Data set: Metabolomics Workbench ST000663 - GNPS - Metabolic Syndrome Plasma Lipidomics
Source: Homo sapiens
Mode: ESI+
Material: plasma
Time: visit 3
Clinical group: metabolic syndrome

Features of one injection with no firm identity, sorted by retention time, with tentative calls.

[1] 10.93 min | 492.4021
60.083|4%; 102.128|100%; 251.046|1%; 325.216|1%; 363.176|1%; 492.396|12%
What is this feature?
By mass alone: 102.128 C6H16N+. Ranked ion formulas (unconfirmed): C30H54NO4+ (score 0.56, explains 66%). The first would be C30H53NO4 as [M+H]+.

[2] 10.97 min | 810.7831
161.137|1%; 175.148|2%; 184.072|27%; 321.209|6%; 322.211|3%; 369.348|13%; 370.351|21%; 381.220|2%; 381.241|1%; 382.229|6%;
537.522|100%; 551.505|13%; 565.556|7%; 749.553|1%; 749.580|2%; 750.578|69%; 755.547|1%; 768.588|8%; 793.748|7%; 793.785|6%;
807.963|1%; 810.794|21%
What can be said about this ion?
Ion formula probably C51H104NO5+. This scan alone may not settle the call.

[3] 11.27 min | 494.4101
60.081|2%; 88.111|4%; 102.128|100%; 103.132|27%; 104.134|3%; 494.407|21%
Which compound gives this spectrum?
By mass alone: 102.128 C6H16N+. Ranked ion formulas (unconfirmed): C32H52N3O+ (score 0.25, explains 56%).

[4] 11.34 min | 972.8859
551.475|2%; 573.485|2% (C37H65O4+); 575.500|3%; 577.518|6% (C37H69O4+); 578.523|3%; 601.518|10% (C39H69O4+); 603.530|6%; 606.552|2%; 633.572|2% (C40H75NO4+•); 634.561|3%;
635.595|4% (C41H79O4+); 636.589|2% (C40H78NO4+); 636.619|2%; 661.603|3% (C42H79NO4+•); 662.629|2%; 671.591|3%; 673.609|19% (C44H81O4+); 675.624|11% (C44H83O4+); 677.636|2%; 699.621|5% (C45H81NO4+•);
701.639|4%; 972.889|100% (precursor)
What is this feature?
Ion formula probably C62H118NO6+.

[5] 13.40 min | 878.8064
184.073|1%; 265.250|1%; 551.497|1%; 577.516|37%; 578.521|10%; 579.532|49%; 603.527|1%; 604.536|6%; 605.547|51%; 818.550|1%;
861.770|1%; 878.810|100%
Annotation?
Ion formula probably C55H106NO6+.

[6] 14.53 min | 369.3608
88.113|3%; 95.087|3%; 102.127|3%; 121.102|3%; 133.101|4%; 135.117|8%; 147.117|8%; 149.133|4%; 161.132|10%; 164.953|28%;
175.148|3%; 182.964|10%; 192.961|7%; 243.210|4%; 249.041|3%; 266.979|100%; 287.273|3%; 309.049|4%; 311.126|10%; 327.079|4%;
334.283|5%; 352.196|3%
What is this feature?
By mass alone: 161.132 C12H17+, 147.117 C11H15+, 135.117 C10H15+.

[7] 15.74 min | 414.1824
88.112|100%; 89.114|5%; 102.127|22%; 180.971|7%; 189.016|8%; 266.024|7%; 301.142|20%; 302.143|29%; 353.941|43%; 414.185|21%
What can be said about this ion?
By mass alone: 102.127 C6H16N+, 88.112 C5H14N+.

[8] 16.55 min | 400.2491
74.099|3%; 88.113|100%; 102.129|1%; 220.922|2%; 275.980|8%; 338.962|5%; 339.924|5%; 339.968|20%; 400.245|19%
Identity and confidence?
By mass alone: 88.113 C5H14N+. Ranked ion formulas (unconfirmed): C21H38NO4S+ (score 0.19, explains 43%); C24H34NO4+ (score 0.13, explains 43%).

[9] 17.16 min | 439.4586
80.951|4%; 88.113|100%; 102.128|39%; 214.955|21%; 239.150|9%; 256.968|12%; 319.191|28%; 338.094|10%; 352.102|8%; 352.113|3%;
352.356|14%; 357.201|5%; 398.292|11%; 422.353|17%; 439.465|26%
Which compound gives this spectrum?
By mass alone: 102.128 C6H16N+, 88.113 C5H14N+. Ranked ion formulas (unconfirmed): C28H59N2O+ (score 0.14, explains 36%).

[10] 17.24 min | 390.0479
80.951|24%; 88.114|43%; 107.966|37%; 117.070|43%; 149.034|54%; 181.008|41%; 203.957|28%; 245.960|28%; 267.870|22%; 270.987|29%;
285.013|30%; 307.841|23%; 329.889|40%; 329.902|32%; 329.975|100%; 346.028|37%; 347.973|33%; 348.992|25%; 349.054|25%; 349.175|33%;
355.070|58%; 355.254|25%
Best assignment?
By mass alone: 117.070 C9H9+.

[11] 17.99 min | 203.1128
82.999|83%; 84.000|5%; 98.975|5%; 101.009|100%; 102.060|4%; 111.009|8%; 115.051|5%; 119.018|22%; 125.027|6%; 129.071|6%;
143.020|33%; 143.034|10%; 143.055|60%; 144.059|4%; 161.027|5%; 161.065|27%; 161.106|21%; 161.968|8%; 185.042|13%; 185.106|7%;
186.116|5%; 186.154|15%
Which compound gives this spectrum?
Not annotated.
